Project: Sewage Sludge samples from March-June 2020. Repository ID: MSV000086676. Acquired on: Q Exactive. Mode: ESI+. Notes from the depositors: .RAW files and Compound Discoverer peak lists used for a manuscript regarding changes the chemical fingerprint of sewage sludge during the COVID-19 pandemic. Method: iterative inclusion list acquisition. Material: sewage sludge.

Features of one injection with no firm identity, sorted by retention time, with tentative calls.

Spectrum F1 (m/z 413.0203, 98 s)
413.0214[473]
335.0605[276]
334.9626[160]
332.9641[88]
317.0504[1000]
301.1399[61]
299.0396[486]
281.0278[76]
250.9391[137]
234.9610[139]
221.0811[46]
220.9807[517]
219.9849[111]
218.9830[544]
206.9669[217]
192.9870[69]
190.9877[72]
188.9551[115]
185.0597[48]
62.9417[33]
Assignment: Unassigned.

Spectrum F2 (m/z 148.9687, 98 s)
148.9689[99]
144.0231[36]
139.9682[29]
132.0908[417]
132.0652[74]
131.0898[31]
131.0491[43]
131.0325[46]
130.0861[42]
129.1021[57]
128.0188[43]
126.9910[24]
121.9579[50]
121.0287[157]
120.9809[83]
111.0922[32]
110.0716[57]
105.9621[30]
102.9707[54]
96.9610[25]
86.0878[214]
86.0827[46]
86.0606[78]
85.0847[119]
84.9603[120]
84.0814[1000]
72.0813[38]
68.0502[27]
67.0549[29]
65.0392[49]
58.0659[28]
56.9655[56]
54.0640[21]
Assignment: No annotation.

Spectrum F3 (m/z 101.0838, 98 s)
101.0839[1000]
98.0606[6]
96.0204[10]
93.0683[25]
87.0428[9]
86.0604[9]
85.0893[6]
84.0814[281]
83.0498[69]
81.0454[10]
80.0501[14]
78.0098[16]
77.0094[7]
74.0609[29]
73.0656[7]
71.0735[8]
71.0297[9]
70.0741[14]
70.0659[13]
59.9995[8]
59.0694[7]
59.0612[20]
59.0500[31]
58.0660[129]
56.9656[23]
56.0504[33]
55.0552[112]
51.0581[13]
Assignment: Small ions: 84.0814 C5H10N+.

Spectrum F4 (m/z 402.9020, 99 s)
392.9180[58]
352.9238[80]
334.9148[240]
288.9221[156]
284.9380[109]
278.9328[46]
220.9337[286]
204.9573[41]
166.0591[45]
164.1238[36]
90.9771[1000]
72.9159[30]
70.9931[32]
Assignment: Reads as inorganic or metal-containing ion.

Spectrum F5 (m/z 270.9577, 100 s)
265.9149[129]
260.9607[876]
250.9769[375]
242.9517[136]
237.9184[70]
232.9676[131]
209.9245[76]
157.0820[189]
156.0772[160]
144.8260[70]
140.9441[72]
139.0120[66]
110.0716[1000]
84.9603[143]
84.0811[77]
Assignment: Reads as inorganic or metal-containing ion.

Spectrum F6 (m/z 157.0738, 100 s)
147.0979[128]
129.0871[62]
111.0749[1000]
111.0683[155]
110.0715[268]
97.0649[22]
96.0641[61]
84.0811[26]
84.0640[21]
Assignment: Precursor loses CH2O2 to 111.0683. Small ions: 110.0715 C5H8N3+.

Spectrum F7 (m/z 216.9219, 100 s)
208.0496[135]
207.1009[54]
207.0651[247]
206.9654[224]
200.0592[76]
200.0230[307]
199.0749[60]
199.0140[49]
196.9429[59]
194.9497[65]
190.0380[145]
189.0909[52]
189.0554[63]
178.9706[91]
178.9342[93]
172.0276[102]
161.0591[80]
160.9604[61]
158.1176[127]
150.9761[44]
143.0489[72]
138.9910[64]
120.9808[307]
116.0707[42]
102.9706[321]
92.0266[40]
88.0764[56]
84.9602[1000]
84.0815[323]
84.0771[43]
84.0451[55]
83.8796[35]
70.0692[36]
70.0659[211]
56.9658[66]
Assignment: No confident match or formula.

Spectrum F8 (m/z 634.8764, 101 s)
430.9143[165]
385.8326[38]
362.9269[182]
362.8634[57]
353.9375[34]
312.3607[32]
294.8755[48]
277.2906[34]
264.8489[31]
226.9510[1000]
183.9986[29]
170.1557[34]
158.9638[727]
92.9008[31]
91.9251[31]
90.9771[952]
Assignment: Reads as inorganic or metal-containing ion.

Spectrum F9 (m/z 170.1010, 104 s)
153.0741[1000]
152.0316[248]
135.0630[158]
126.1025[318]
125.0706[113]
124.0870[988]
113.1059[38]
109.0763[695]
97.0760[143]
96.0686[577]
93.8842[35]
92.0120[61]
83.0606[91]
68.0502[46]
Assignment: Precursor loses NH3 to 153.0741.

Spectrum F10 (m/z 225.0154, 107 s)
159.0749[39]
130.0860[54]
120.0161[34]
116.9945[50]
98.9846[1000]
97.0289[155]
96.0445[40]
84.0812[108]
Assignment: Small ions: 97.0289 C5H5O2+.

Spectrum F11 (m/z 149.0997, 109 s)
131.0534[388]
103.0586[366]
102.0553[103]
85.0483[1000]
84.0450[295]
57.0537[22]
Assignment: The ion is C6H14NO3+. The selected precursor is its M+1 isotope peak.

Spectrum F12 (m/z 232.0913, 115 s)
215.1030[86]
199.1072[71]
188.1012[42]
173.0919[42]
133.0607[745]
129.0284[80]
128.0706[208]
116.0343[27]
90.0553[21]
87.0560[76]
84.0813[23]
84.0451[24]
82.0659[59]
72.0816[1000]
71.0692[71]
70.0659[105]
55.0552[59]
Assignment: Small ions: 128.0706 C6H10NO2+, 87.0560 C3H7N2O+.

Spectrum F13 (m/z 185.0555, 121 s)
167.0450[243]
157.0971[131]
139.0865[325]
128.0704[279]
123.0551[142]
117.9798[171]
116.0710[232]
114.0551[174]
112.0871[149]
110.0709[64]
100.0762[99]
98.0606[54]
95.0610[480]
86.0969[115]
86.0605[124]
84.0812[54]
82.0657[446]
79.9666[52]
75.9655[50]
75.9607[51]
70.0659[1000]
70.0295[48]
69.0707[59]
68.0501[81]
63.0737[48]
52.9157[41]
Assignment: C7H9N2O4+; most likely C7H8N2O4 as [M+H]+. No structure assigned.
Peak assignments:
68.0501: C4H6N+
69.0707: C5H9+
70.0295: C3H4NO+
70.0659: C4H8N+
82.0657: C5H8N+
86.0605: C4H8NO+ (C3HNO3 lost)
95.0610: C5H7N2+ (C2H2O4 lost)
98.0606: C5H8NO+ (C2HNO3 lost)
114.0551: C5H8NO2+ (C2HNO2 lost)
123.0551: C6H7N2O+ (CH2O3 lost)
167.0450: C7H7N2O3+ (H2O lost)

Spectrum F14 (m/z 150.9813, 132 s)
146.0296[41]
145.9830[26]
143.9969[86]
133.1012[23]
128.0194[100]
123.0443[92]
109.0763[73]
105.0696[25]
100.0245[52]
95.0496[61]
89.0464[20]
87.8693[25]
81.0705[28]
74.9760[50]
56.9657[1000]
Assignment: Unassigned.

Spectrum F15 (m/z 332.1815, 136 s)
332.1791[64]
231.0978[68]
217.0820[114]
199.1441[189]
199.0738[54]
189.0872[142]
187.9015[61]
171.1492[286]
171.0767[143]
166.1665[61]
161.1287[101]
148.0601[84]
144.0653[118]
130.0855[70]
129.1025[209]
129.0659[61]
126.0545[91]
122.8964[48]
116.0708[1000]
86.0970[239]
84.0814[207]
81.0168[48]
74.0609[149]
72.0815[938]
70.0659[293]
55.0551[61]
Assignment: Ion formula probably C14H26N3O6+.
Peak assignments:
55.0551: C4H7+
70.0659: C4H8N+
72.0815: C4H10N+
74.0609: C3H8NO+
84.0814: C5H10N+
86.0970: C5H12N+
116.0708: C5H10NO2+
126.0545: C6H8NO2+
129.0659: C5H9N2O2+
129.1025: C6H13N2O+
144.0653: C6H10NO3+
148.0601: C5H10NO4+
161.1287: C7H17N2O2+
171.0767: C7H11N2O3+
171.1492: C9H19N2O+
189.0872: C7H13N2O4+
199.1441: C10H19N2O2+
217.0820: C8H13N2O5+
231.0978: C9H15N2O5+
332.1791: precursor

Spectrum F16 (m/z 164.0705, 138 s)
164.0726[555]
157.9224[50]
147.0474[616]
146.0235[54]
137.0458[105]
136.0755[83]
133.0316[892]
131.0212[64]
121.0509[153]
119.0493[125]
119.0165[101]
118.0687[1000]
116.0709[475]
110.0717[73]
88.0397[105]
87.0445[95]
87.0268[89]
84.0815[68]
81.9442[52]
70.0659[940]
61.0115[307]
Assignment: C9H10NO2+; most likely C9H9NO2 as [M+H]+. No structure assigned.
